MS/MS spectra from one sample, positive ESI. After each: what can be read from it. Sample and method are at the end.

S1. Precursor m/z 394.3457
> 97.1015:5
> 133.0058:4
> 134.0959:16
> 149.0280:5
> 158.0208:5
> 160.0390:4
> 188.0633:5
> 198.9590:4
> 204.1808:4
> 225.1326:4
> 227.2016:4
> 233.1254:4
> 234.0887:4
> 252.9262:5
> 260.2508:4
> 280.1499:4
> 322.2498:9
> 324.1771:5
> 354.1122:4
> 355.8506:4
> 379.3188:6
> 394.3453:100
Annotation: The ion is C28H44N+. This scan alone may not settle the call. tR 10.3 min.

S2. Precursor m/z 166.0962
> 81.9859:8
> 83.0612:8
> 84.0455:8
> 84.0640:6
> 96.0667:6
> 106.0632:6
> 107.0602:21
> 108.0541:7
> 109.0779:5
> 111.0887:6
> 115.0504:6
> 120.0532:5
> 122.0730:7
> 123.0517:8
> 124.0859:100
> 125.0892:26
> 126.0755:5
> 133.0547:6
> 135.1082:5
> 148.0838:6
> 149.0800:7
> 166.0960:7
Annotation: Ion formula probably C8H12N3O+. This scan alone may not settle the call. tR 10.5 min.
Annotated peaks: m/z 83.0612 C4H7N2+; m/z 84.0455 C4H6NO+; m/z 107.0602 C6H7N2+; m/z 124.0859 C6H10N3+; m/z 166.0960 C8H12N3O+ precursor

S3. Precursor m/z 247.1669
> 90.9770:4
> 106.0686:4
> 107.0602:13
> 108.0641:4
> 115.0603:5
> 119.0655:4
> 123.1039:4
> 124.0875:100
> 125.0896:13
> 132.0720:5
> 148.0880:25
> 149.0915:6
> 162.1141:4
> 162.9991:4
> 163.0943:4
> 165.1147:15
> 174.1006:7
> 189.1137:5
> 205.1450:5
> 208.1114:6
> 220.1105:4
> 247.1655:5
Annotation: Ion formula probably C12H19N6+. tR 10.9 min.
Annotated peaks: m/z 107.0602 C6H7N2+; m/z 124.0875 C6H10N3+; m/z 148.0880 C8H10N3+; m/z 165.1147 C8H13N4+; m/z 189.1137 C10H13N4+; m/z 205.1450 C11H17N4+; m/z 247.1655 C12H19N6+ precursor

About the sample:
Organisms in the study include: Homo sapiens, Rattus norvegicus
Mass spectrometer: maXis
Preparation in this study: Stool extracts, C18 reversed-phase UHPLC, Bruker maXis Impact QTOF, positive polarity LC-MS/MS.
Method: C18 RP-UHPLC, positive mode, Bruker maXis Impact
Material: stool
Project: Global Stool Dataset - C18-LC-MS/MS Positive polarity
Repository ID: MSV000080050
